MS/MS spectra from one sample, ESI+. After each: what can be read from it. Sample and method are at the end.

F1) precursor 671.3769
strong (>30%): 295.168 [C20H23O2+] 123.080 [C8H11O+] 267.173 [C19H23O+] 253.157 [C18H21O+] 313.177 [C20H25O3+]
medium (5-30%): 237.165 523.308 265.157 [C19H21O+] 95.085 [C7H11+] 133.101 583.326 [C34H47O8+ loss of C4H8O2] 277.158 [C20H21O+] 285.184 [C19H25O2+] 296.173 195.114 435.244 225.162 [C17H21+] 209.133 211.114 225.124 313.271 [C19H37O3+] 81.033 [C5H5O+]
Best ion formula, uncertain: C38H55O10+. Confidence 0.52. RT 12.8 min.

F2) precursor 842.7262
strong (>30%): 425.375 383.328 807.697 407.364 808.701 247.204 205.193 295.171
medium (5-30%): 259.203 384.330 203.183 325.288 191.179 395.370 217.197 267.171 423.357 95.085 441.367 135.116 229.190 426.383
Low-mass fragments fit 135.116 C10H15+, 95.085 C7H11+. No formula scored well. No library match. RT 12.8 min.

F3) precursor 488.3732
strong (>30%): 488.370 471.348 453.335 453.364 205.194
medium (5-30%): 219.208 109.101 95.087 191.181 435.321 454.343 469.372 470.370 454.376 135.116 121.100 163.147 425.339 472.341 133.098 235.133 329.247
Best ion formula, uncertain: C30H50NO4+. RT 12.9 min.

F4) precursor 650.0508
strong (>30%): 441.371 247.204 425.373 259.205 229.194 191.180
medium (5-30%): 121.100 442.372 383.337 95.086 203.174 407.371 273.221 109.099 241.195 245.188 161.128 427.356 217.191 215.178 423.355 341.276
No formula scored well. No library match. RT 12.9 min.

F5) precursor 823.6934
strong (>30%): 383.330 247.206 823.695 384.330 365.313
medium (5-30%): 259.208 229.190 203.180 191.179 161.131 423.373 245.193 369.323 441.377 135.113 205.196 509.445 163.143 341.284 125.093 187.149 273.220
Low-mass fragments fit 163.143 C7H19N2O2+. No formula scored well. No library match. RT 12.9 min.

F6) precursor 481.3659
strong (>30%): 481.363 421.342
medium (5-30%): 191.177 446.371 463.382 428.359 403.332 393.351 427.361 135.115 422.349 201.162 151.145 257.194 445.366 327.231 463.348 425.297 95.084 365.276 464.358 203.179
Best ion formula, uncertain: C32H49O3+. Another ion of the same compound would help confirm this. RT 12.9 min.

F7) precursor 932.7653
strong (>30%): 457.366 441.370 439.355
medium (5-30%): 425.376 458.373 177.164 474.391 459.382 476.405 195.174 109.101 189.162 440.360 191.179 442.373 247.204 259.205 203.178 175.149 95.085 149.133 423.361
Low-mass fragments fit 109.101 C8H13+, 95.085 C7H11+. No formula scored well. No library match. RT 12.9 min.

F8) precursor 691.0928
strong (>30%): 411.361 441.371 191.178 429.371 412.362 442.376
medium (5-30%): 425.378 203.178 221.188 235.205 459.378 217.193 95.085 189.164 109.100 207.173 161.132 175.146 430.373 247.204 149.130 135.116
Low-mass fragments fit 135.116 C10H15+, 109.100 C8H13+, 95.085 C7H11+. No formula scored well. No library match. RT 12.9 min.

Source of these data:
Organism or sample type: Euphorbia myrsinites
Acquired on: Maxis II q-TOF
Preparation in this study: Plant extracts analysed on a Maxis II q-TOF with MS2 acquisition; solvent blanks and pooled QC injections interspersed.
Title: Various plant parts
